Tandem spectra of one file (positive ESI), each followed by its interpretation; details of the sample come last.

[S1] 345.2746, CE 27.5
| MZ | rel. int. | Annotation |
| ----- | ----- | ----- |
| 69.0707 | 100 | C5H9+ |
| 95.0860 | 96 | C7H11+ |
| 83.0863 | 78 | C6H11+ |
| 81.0706 | 77 | C6H9+ |
| 345.2754 | 66 | C18H37N2O4+ precursor |
| 97.1017 | 54 | C7H13+ |
| 55.0551 | 52 | C4H7+ |
| 71.0862 | 43 | C5H11+ |
| 67.0551 | 38 | C5H7+ |
| 210.1484 | 35 |  |
Identity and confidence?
Tentative composition C18H37N2O4+. Estimated probability 0.86.

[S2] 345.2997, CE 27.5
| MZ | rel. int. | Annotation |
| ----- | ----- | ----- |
| 57.0708 | 100 | C4H9+ |
| 327.2896 | 81 | C20H39O3+ |
| 71.0863 | 77 | C5H11+ |
| 95.0861 | 62 | C7H11+ |
| 85.1018 | 49 | C6H13+ |
| 253.2523 | 37 | C17H33O+ |
| 81.0706 | 32 | C6H9+ |
| 67.0551 | 25 | C5H7+ |
| 109.1016 | 24 | C8H13+ |
| 83.0863 | 22 | C6H11+ |
Which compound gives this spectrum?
Probably MG 17:0, C20H40O4, as [M+H]+. Estimated probability 0.77.

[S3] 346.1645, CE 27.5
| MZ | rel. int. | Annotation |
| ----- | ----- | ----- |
| 346.1650 | 100 | C19H24NO5+ precursor |
| 137.0599 | 41 | C8H9O2+ |
| 301.1070 | 36 | C17H17O5+ |
| 123.0443 | 19 | C7H7O2+ |
| 175.0754 | 16 | C11H11O2+ |
| 163.0755 | 15 | C10H11O2+ |
| 251.0703 | 12 | C16H11O3+ |
| 143.0493 | 12 | C10H7O+ |
| 131.0493 | 9 | C9H7O+ |
| 58.0661 | 9 | C3H8N+ |
Identity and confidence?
Likely Reticuline N-oxide, COc1ccc(CC2c3cc(O)c(OC)cc3CC[N+]2(C)[O-])cc1O or a close isomer (C19H23NO5, [M+H]+). Estimated probability 0.73.
Structure candidates, most likely first: Reticuline N-oxide, COc1ccc(CC2c3cc(O)c(OC)cc3CC[N+]2(C)[O-])cc1O as [M+H]+: 32% | COc1cc2c(cc1O)C(C(O)c1ccc(O)c(O)c1)[N+](C)(C)CC2 as [M]+ (in silico): 6% | none of these: 62%

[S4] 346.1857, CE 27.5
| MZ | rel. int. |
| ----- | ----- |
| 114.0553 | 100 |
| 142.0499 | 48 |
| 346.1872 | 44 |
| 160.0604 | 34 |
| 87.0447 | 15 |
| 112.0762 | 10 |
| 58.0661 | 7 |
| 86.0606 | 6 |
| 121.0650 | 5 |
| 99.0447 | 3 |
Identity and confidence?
Fragments with one fitting formula: 142.0499 C6H8NO3+, 114.0553 C5H8NO2+, 112.0762 C6H10NO+, 87.0447 C4H7O2+, 86.0606 C4H8NO+.

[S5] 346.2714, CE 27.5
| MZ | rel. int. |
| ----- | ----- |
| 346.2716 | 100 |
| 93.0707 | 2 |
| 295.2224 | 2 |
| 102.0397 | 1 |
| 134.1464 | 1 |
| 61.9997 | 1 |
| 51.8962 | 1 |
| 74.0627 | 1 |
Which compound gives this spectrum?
A weak lead: NAE 18:2, C20H37NO2, [M+Na]+.

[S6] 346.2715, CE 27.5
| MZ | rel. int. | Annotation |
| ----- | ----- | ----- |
| 346.2719 | 100 | C20H37NNaO2+ precursor |
| 284.2945 | 3 |  |
| 81.0707 | 2 | C6H9+ |
| 119.0862 | 1 | C9H11+ |
| 95.0860 | 1 | C7H11+ |
| 93.0308 | 1 | C4H6NaO+ |
What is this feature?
Tentative composition C20H37NNaO2+. Estimated probability 0.53.

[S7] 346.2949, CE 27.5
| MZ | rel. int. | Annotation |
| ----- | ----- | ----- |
| 101.0603 | 100 | C5H9O2+ |
| 328.2846 | 44 | C19H38NO3+ |
| 60.0453 | 32 | C2H6NO+ |
| 346.2949 | 26 | C19H40NO4+ precursor |
| 282.2783 | 24 | C18H36NO+ |
| 81.0707 | 14 | C6H9+ |
| 95.0861 | 13 | C7H11+ |
| 93.0705 | 13 | C7H9+ |
| 310.2742 | 12 | C19H36NO2+ |
| 265.2530 | 11 | C18H33O+ |
What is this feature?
Ion C19H40NO4+, likely [M+H]+ of C19H39NO4; structure open. Estimated probability 0.88.

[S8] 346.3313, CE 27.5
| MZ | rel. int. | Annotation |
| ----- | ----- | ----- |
| 346.3315 | 100 | C20H44NO3+ precursor |
| 284.2947 | 67 | C18H38NO+ |
| 88.0763 | 22 | C4H10NO+ |
| 102.0919 | 13 | C5H12NO+ |
| 70.0660 | 8 | C4H8N+ |
| 328.3207 | 5 | C20H42NO2+ |
| 57.0709 | 4 | C4H9+ |
| 71.0862 | 3 | C5H11+ |
| 240.2685 | 2 |  |
Best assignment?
[M+H]+ of C20H43NO3; a weak lead is 2-[2-(2-hydroxyethoxy)ethyl-tetradecylamino]ethanol, CCCCCCCCCCCCCCN(CCO)CCOCCO or something close to it. Estimated probability 0.54.
Structure candidates for C20H43NO3 [M+H]+, most likely first: 2-[2-(2-hydroxyethoxy)ethyl-tetradecylamino]ethanol, CCCCCCCCCCCCCCN(CCO)CCOCCO: 54% | none of these: 46%

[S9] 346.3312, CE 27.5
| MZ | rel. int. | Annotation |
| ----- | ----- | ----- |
| 346.3311 | 100 | C20H44NO3+ precursor |
| 284.2946 | 70 | C18H38NO+ |
| 88.0763 | 22 | C4H10NO+ |
| 102.0917 | 14 | C5H12NO+ |
| 70.0659 | 7 | C4H8N+ |
| 57.0708 | 5 | C4H9+ |
| 328.3199 | 4 | C20H42NO2+ |
| 240.2678 | 3 | C16H34N+ |
| 71.0863 | 3 | C5H11+ |
Annotation?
[M+H]+ of C20H43NO3; a weak lead is 2-[2-(2-hydroxyethoxy)ethyl-tetradecylamino]ethanol, CCCCCCCCCCCCCCN(CCO)CCOCCO or something close to it. Estimated probability 0.54.
Structure candidates for C20H43NO3 [M+H]+, most likely first: 2-[2-(2-hydroxyethoxy)ethyl-tetradecylamino]ethanol, CCCCCCCCCCCCCCN(CCO)CCOCCO: 54% | none of these: 46%

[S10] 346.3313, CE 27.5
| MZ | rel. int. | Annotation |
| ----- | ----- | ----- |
| 346.3315 | 100 | C20H44NO3+ precursor |
| 284.2948 | 71 | C18H38NO+ |
| 88.0763 | 24 | C4H10NO+ |
| 102.0918 | 12 | C5H12NO+ |
| 70.0659 | 8 | C4H8N+ |
| 57.0709 | 5 | C4H9+ |
| 328.3205 | 5 | C20H42NO2+ |
| 71.0861 | 2 |  |
What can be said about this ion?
[M+H]+ of C20H43NO3; a weak lead is 2-[2-(2-hydroxyethoxy)ethyl-tetradecylamino]ethanol, CCCCCCCCCCCCCCN(CCO)CCOCCO or something close to it. Estimated probability 0.63.
Structure candidates for C20H43NO3 [M+H]+, most likely first: 2-[2-(2-hydroxyethoxy)ethyl-tetradecylamino]ethanol, CCCCCCCCCCCCCCN(CCO)CCOCCO: 63% | none of these: 37%

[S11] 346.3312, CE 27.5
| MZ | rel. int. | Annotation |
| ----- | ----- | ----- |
| 346.3315 | 100 | C20H44NO3+ precursor |
| 284.2948 | 75 | C18H38NO+ |
| 88.0763 | 24 | C4H10NO+ |
| 102.0920 | 12 | C5H12NO+ |
| 70.0659 | 9 | C4H8N+ |
| 328.3205 | 5 | C20H42NO2+ |
| 57.0709 | 5 | C4H9+ |
| 71.0862 | 3 |  |
Annotation?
[M+H]+ of C20H43NO3; a weak lead is 2-[2-(2-hydroxyethoxy)ethyl-tetradecylamino]ethanol, CCCCCCCCCCCCCCN(CCO)CCOCCO or something close to it. Likely class: Organonitrogen compounds. Estimated probability 0.63.
Structure candidates for C20H43NO3 [M+H]+, most likely first: 2-[2-(2-hydroxyethoxy)ethyl-tetradecylamino]ethanol, CCCCCCCCCCCCCCN(CCO)CCOCCO: 63% | none of these: 37%

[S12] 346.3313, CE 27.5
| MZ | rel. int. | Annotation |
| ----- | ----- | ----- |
| 346.3314 | 100 | C20H44NO3+ precursor |
| 284.2946 | 73 | C18H38NO+ |
| 88.0763 | 24 | C4H10NO+ |
| 102.0918 | 16 | C5H12NO+ |
| 70.0660 | 7 | C4H8N+ |
| 328.3204 | 6 | C20H42NO2+ |
| 57.0708 | 5 | C4H9+ |
| 71.0862 | 2 |  |
Which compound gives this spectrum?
[M+H]+ of C20H43NO3; a weak lead is 2-[2-(2-hydroxyethoxy)ethyl-tetradecylamino]ethanol, CCCCCCCCCCCCCCN(CCO)CCOCCO or something close to it. Estimated probability 0.54.
Structure candidates for C20H43NO3 [M+H]+, most likely first: 2-[2-(2-hydroxyethoxy)ethyl-tetradecylamino]ethanol, CCCCCCCCCCCCCCN(CCO)CCOCCO: 54% | none of these: 46%

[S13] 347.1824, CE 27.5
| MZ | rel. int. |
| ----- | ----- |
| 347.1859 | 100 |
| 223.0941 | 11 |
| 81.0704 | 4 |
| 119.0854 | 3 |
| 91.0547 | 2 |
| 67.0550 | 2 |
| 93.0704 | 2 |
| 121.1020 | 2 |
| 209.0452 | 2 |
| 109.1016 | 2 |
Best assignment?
Fragments with one fitting formula: 121.1020 C9H13+, 119.0854 C9H11+, 109.1016 C8H13+, 93.0704 C7H9+, 91.0547 C7H7+, 81.0704 C6H9+. Commonly read as 91.0547 (benzyl or tropylium), though other structures fit. Candidate ion formulas, none certain: C18H28NaO5+ (68% of fragment height).

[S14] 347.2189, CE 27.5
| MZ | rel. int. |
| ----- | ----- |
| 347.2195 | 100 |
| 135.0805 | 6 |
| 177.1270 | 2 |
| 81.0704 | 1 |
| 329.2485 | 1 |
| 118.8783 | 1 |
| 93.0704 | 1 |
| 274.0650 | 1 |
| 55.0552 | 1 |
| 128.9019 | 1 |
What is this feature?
Fragments with one fitting formula: 135.0805 C9H11O+, 93.0704 C7H9+, 81.0704 C6H9+.

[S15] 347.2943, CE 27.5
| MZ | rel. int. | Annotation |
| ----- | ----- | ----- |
| 347.2937 | 100 | C23H39O2+ precursor |
| 81.0705 | 82 | C6H9+ |
| 95.0860 | 73 | C7H11+ |
| 67.0552 | 54 | C5H7+ |
| 93.0705 | 45 | C7H9+ |
| 69.0707 | 41 | C5H9+ |
| 109.1016 | 36 | C8H13+ |
| 107.0860 | 35 | C8H11+ |
| 121.1014 | 28 | C9H13+ |
| 91.0547 | 26 | C7H7+ |
What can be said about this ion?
Probably FA 23:4, C23H38O2, as [M+H]+. Estimated probability 0.71.

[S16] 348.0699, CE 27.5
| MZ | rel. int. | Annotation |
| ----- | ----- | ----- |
| 136.0618 | 100 | C5H6N5+ protonated adenine |
| 348.0703 | 14 | C10H15N5O7P+ precursor |
| 97.0289 | 8 | C5H5O2+ |
| 151.0754 | 4 |  |
| 274.1074 | 2 |  |
Annotation?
Likely adenosine 5'-monophosphate, Nc1ncnc2c1ncn2C1OC(COP(=O)(O)O)C(O)C1O (C10H14N5O7P, [M+H]+). Estimated probability 0.79.
Structure candidates for C10H14N5O7P [M+H]+, most likely first: adenosine 5'-monophosphate, Nc1ncnc2c1ncn2C1OC(COP(=O)(O)O)C(O)C1O: 79% | 2'-Adenylic acid, Nc1ncnc2c1ncn2C1OC(CO)C(O)C1OP(=O)(O)O: 5% | 3'-AMP, Nc1ncnc2c1ncn2C1OC(CO)C(OP(=O)(O)O)C1O: 4% | 7-(5-O-phosphono-ribofuranosyl)-7H-purin-2-amine, N=c1nc2ncn(C3OC(COP(=O)(O)O)C(O)C3O)c2c[nH]1: 3% | none of these: 9%

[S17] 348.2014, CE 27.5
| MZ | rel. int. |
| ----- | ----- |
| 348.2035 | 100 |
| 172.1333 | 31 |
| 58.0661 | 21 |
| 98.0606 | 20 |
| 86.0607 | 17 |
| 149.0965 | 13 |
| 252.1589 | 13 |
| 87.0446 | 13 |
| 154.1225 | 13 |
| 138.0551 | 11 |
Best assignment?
Fragments with one fitting formula: 172.1333 C9H18NO2+, 154.1225 C9H16NO+, 149.0965 C10H13O+, 138.0551 C7H8NO2+, 98.0606 C5H8NO+, 87.0446 C4H7O2+, 86.0607 C4H8NO+.

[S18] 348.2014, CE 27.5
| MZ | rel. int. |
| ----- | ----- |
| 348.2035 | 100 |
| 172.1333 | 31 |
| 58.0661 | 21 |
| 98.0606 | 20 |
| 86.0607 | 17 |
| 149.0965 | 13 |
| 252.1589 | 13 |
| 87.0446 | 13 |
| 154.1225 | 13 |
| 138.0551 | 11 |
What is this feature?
Fragments with one fitting formula: 172.1333 C9H18NO2+, 154.1225 C9H16NO+, 149.0965 C10H13O+, 138.0551 C7H8NO2+, 98.0606 C5H8NO+, 87.0446 C4H7O2+, 86.0607 C4H8NO+.

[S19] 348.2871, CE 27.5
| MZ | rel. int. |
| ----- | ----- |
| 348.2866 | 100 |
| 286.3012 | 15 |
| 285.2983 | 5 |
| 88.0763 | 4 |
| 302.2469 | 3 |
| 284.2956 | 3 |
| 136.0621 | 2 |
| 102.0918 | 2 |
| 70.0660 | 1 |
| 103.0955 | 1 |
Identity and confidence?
Fragments with one fitting formula: 136.0621 C5H6N5+, 102.0918 C5H12NO+, 88.0763 C4H10NO+.

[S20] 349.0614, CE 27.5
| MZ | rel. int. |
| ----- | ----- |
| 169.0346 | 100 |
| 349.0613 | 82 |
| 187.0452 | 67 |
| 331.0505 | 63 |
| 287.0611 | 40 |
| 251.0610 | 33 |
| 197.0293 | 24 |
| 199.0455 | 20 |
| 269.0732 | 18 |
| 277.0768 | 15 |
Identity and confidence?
Losses from the precursor: H2O to 331.0505.

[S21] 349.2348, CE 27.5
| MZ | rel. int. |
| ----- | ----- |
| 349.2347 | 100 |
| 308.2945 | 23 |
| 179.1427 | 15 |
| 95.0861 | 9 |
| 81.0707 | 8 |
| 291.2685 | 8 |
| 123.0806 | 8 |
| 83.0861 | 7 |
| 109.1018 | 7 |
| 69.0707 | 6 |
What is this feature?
Fragments with one fitting formula: 123.0806 C8H11O+, 109.1018 C8H13+, 95.0861 C7H11+, 83.0861 C6H11+.

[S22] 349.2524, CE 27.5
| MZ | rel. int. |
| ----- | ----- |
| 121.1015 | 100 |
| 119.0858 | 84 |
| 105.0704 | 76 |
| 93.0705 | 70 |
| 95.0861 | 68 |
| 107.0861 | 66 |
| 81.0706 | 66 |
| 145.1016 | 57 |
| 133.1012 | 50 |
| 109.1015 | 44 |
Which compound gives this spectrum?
Candidate ion formulas, none certain: C25H33O+ (91% of fragment height). Assuming C25H33O+: fragment formulas: 145.1016 C11H13+, 133.1012 C10H13+, 121.1015 C9H13+, 119.0858 C9H11+, 109.1015 C8H13+, 107.0861 C8H11+, 105.0704 C8H9+, 95.0861 C7H11+, 93.0705 C7H9+, 81.0706 C6H9+.

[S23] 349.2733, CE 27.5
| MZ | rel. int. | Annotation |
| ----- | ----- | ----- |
| 349.2735 | 100 | C22H37O3+ precursor |
| 123.0807 | 54 | C8H11O+ |
| 179.1429 | 49 | C12H19O+ |
| 293.2106 | 20 | C18H29O3+ |
| 81.0704 | 8 | C6H9+ |
| 95.0859 | 7 | C7H11+ |
| 69.0705 | 7 | C5H9+ |
| 133.1012 | 6 | C10H13+ |
| 93.0702 | 5 | C7H9+ |
| 109.0651 | 5 | C7H9O+ |
What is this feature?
Ion C22H37O3+, likely [M+H]+ of C22H36O3; structure open. Estimated probability 0.78.
Structure candidates for C22H36O3 [M+H]+, most likely first: 12,15-Epoxy-13,14-dimethyleicosa-10,12,14-trienoic acid, CCCCCc1oc(C=CCCCCCCCCC(=O)O)c(C)c1C: 38% | none of these: 62%

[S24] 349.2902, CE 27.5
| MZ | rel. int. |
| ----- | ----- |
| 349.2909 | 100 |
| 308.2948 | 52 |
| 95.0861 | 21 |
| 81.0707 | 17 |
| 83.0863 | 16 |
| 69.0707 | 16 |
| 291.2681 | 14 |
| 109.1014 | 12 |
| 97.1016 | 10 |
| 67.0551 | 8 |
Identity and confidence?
Fragments with one fitting formula: 109.1014 C8H13+, 97.1016 C7H13+, 95.0861 C7H11+.

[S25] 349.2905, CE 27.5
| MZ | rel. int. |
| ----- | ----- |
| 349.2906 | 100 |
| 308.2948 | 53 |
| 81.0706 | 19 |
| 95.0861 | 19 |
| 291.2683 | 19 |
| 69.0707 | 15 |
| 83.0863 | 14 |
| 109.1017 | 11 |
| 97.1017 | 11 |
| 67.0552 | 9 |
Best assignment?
Fragments with one fitting formula: 109.1017 C8H13+, 97.1017 C7H13+, 95.0861 C7H11+, 81.0706 C6H9+.

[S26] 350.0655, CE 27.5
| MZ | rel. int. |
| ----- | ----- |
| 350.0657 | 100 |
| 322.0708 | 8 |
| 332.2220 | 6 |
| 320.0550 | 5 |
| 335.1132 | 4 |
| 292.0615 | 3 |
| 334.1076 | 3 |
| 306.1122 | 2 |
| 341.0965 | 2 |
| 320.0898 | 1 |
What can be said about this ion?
Ion C19H12NO6+, likely [M+H]+ of C19H11NO6; structure open.

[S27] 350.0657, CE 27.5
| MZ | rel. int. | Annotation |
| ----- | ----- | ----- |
| 350.0658 | 100 | C19H12NO6+ precursor |
| 322.0715 | 9 | C18H12NO5+ |
| 320.0556 | 8 | C18H10NO5+ |
| 292.0604 | 4 | C17H10NO4+ |
| 306.0753 | 4 | C18H12NO4+ |
| 335.0791 | 4 |  |
| 335.0409 | 3 |  |
| 307.0480 | 3 | C17H9NO5+• |
| 88.0763 | 3 |  |
| 190.0497 | 3 |  |
Identity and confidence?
Ion C19H12NO6+, likely [M+H]+ of C19H11NO6; structure open. Estimated probability 0.84.
Structure candidates for C19H11NO6 [M+H]+, most likely first: Hypecoumine, O=C1OC(c2nccc3cc4c(cc23)OCO4)c2ccc3c(c21)OCO3: 7% | CN1C(=O)C(=O)c2cc3c(c4c2c1cc1cc2c(cc14)OCO2)OCO3: 6% | O=C1OC(c2nccc3c4c(ccc23)OCO4)c2ccc3c(c21)OCO3: 3% | none of these: 84%

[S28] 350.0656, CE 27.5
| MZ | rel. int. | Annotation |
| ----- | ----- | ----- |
| 350.0657 | 100 | C19H12NO6+ precursor |
| 307.0477 | 13 | C17H9NO5+• |
| 263.0573 | 4 | C16H9NO3+• |
| 278.0453 | 3 |  |
| 235.0618 | 3 |  |
| 320.0922 | 2 |  |
| 322.0714 | 2 | C18H12NO5+ |
| 317.1044 | 1 |  |
| 223.0620 | 1 |  |
| 335.1148 | 1 |  |
What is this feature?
Ion C19H12NO6+, likely [M+H]+ of C19H11NO6; structure open. Estimated probability 0.77.

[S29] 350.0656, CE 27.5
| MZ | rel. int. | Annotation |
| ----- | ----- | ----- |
| 350.0657 | 100 | C19H12NO6+ precursor |
| 307.0477 | 13 | C17H9NO5+• |
| 263.0573 | 4 | C16H9NO3+• |
| 278.0453 | 3 |  |
| 235.0618 | 3 |  |
| 320.0922 | 2 |  |
| 322.0714 | 2 | C18H12NO5+ |
| 317.1044 | 1 |  |
| 223.0620 | 1 |  |
| 335.1148 | 1 |  |
Identity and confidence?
Ion C19H12NO6+, likely [M+H]+ of C19H11NO6; structure open. Estimated probability 0.77.

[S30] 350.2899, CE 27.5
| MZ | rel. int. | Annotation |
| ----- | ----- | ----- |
| 350.2899 | 100 | C18H40NO5+ precursor |
| 258.2428 | 76 | C15H32NO2+ |
| 132.1021 | 23 | C6H14NO2+ |
| 335.0790 | 9 |  |
| 320.0548 | 9 |  |
| 58.0661 | 7 | C3H8N+ |
| 306.0768 | 7 |  |
| 334.0697 | 5 |  |
| 118.0866 | 4 | C5H12NO2+ |
| 148.0969 | 3 | C6H14NO3+ |
What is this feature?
Tentative composition C18H40NO5+. Estimated probability 0.58.
Structure candidates for C18H40NO5 [M]+, most likely first: CCCCCCCCCC[N+](CCO)(CC(O)CO)CC(O)CO (in silico): 15% | none of these: 85%

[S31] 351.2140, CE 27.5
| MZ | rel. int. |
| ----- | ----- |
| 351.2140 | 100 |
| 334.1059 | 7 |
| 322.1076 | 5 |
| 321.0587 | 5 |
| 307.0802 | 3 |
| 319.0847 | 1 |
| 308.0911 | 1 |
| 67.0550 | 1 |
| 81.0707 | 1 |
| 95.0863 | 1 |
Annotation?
Tentative composition C18H32NaO5+. This spectrum alone may not be enough to confirm it.

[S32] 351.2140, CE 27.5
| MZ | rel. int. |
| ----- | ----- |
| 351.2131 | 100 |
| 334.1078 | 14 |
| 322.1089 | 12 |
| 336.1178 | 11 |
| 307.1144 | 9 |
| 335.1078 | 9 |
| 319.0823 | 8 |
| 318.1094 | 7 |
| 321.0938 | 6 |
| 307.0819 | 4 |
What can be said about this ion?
No annotation.

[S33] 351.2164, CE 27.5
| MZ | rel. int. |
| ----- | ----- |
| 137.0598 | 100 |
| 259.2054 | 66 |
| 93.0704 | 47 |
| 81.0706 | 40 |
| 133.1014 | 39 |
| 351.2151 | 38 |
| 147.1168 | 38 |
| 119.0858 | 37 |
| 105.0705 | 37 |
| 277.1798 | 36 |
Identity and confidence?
Candidate ion formulas, none certain: C20H31O5+ (87% of fragment height). Assuming C20H31O5+: main product ions: 277.1798 C17H25O3+, 259.2054 C18H27O+, 147.1168 C11H15+, 137.0598 C8H9O2+, 133.1014 C10H13+, 119.0858 C9H11+, 105.0705 C8H9+, 93.0704 C7H9+, 81.0706 C6H9+.

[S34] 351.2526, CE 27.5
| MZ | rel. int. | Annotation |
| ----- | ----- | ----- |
| 351.2527 | 100 | C21H35O4+ precursor |
| 259.2056 | 54 | C18H27O+ |
| 93.0704 | 40 | C7H9+ |
| 147.1167 | 39 | C11H15+ |
| 133.1013 | 35 | C10H13+ |
| 119.0857 | 34 | C9H11+ |
| 105.0704 | 30 | C8H9+ |
| 79.0549 | 27 | C6H7+ |
| 107.0859 | 27 | C8H11+ |
| 67.0551 | 25 | C5H7+ |
Annotation?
Ion C21H35O4+, likely [M+H]+ of C21H34O4; structure open. Estimated probability 0.93.

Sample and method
Species named by the depositors: Coptis chinensis
Acquired on: Q Exactive
Dataset: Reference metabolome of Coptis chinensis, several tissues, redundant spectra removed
